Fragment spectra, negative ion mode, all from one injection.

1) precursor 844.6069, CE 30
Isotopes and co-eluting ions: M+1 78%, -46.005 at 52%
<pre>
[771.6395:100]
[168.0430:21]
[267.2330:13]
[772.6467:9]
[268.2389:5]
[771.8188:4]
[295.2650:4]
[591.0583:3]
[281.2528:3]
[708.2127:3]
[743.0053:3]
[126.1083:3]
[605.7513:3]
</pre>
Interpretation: Tentative composition C46H87NO10P-. This scan alone may not settle the call. tR 988 s.

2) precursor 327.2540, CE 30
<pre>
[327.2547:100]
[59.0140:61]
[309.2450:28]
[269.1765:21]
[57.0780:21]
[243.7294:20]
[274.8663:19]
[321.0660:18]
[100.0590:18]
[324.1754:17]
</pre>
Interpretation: Tentative composition C19H35O4-. The spectrum may be mixed. tR 988 s.

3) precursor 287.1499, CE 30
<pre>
[59.0138:100] [C2H3O2-]
[227.9732:16]
[203.9738:8]
[185.9627:5]
[87.0089:4]
[228.9816:4]
[197.0813:3]
[97.0663:3]
[120.1267:3]
[59.9041:2]
</pre>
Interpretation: Tentative composition C14H23O6-. The spectrum may be mixed. tR 988 s.

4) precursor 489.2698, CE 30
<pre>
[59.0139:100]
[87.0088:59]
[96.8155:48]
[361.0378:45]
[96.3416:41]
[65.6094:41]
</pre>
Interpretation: Tentative composition C24H41O10-. This scan alone may not settle the call. Much of the strong signal is not assigned to this ion. The spectrum may be mixed. tR 988 s.

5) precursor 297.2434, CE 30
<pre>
[297.2434:100] [precursor]
[121.0294:4]
[59.0138:4] [C2H3O2-]
[215.0922:4]
[87.0086:3] [C3H3O3-]
[57.0346:2] [C3H5O-]
[253.1812:2] [C15H25O3- (C3H8 lost)]
[97.0658:1] [C6H9O-]
[253.2540:1] [C17H33O- (CO2 lost)]
[253.1443:1]
[279.1960:1]
[253.2174:1] [C16H29O2- (C2H4O lost)]
[73.0295:1] [C3H5O2-]
[127.0400:1] [C6H7O3-]
[123.0814:1] [C8H11O-]
[83.0502:1] [C5H7O-]
[99.0449:1] [C5H7O2-]
[279.2340:1]
[111.0451:1] [C6H7O2-]
[113.0606:1] [C6H9O2-]
[151.0768:1] [C9H11O2-]
[253.1114:1]
[111.0810:1] [C7H11O-]
[171.1027:1] [C9H15O3-]
[143.0711:1] [C7H11O3-]
[85.0293:1] [C4H5O2-]
[61.9882:1]
</pre>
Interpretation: Composition C18H33O3-; not identified further. The spectrum may be mixed. tR 988 s.

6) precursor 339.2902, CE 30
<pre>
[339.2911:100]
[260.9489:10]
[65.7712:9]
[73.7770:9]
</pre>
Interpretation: Tentative composition C21H39O3-. This scan alone may not settle the call. The spectrum may be mixed. tR 989 s.

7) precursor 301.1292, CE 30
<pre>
[59.0138:100] [C2H3O2-]
[87.0090:42] [C3H3O3-]
[121.0302:32] [C7H5O2-]
[73.0296:21] [C3H5O2-]
[59.0105:20]
[87.0460:20] [C4H7O2-]
[91.0295:19]
[64.9157:17]
</pre>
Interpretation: Tentative composition C14H21O7-. This scan alone may not settle the call. The spectrum may be mixed. tR 989 s.

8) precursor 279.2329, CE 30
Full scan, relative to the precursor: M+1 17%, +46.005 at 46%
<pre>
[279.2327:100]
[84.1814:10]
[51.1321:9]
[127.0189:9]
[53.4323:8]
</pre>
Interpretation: Composition C18H31O2-; not identified further. May be an in-source fragment. tR 989 s.

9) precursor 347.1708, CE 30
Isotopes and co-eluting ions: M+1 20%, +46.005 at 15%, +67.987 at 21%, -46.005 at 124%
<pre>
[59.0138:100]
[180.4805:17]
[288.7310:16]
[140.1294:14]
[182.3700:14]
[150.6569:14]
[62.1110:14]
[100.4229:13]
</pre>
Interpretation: Composition C16H27O8-; not identified further. Much of the strong signal is not assigned to this ion. tR 989 s.

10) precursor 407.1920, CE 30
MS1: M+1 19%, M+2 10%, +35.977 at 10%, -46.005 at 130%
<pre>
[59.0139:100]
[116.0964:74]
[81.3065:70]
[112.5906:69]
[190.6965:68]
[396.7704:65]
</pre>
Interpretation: Tentative composition C18H31O10-. Much of the strong signal is not assigned to this ion. tR 989 s.

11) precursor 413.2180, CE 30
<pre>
[59.0138:100] [C2H3O2-]
[87.0091:24] [C3H3O3-]
[106.9701:23]
[357.9856:20]
</pre>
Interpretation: Tentative composition C21H33O8-. This scan alone may not settle the call. The spectrum may be mixed. tR 989 s.

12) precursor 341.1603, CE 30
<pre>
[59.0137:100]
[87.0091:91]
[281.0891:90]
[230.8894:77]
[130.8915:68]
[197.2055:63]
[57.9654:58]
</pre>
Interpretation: Composition C17H25O7-; not identified further. This scan alone may not settle the call. The spectrum may be mixed. tR 989 s.

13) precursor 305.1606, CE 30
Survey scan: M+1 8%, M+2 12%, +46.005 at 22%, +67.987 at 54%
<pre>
[59.0139:100] [C2H3O2-]
[141.0172:51]
[113.0605:24] [C6H9O2-]
[95.0503:22] [C6H7O-]
[99.0455:19] [C5H7O2-]
[57.0347:16] [C3H5O-]
</pre>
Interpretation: Tentative composition C14H25O7-. This scan alone may not settle the call. tR 989 s.

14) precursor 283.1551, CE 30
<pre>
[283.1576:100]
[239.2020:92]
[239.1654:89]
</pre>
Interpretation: Composition C15H23O5-; not identified further. This scan alone may not settle the call. The spectrum may be mixed. tR 989 s.

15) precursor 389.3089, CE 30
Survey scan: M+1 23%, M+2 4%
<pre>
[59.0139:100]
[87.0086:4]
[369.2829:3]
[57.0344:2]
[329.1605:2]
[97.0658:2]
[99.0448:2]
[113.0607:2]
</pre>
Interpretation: Tentative formulas, best first: C22H45O3S- 0.84. Top candidate: [M-H]- of C22H46O3S. Assuming C22H45O3S-: fragment formulas: 87.0086 C3H3O3-, 59.0139 C2H3O2-. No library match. tR 990 s.

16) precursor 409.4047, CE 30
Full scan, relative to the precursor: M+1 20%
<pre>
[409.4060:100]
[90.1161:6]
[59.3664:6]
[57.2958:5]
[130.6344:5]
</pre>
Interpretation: Composition C27H53O2-; not identified further. This scan alone may not settle the call. tR 990 s.

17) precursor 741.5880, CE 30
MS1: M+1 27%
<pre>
[279.2329:100] [C18H31O2-]
[281.2487:57] [C18H33O2-]
[480.3464:10] [C28H48O6-•]
[293.2489:7] [C19H33O2-]
[462.3342:5]
[478.3297:4]
[460.3202:2]
</pre>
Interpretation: Tentative composition C43H81O9-. Another ion of the same compound would help confirm this. tR 990 s.

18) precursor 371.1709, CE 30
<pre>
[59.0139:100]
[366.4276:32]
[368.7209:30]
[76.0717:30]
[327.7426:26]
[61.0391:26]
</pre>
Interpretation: Tentative composition C18H27O8-. This scan alone may not settle the call. Much of the strong signal is not assigned to this ion. The spectrum may be mixed. tR 990 s.

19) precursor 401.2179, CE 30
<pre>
[59.0141:100] [C2H3O2-]
[73.0293:20] [C3H5O2-]
[50.7745:20]
[85.2962:19]
[85.3600:19]
[103.9352:17]
[54.2710:16]
</pre>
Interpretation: Composition C20H33O8-; not identified further. The spectrum may be mixed. tR 991 s.

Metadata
Species: Caenorhabditis elegans
Mass spectrometer: Thermo Orbitrap ID-X Tribrid
Method: negative mode lipidomics, C18
Medium: NGM plates with OP50, 51 mM NaCl
Time: day 1 adult
Material: whole worms (day 1 adults)
Genotype: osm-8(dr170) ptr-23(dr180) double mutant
Run details: sample source: C.Elegans tissue
Dataset: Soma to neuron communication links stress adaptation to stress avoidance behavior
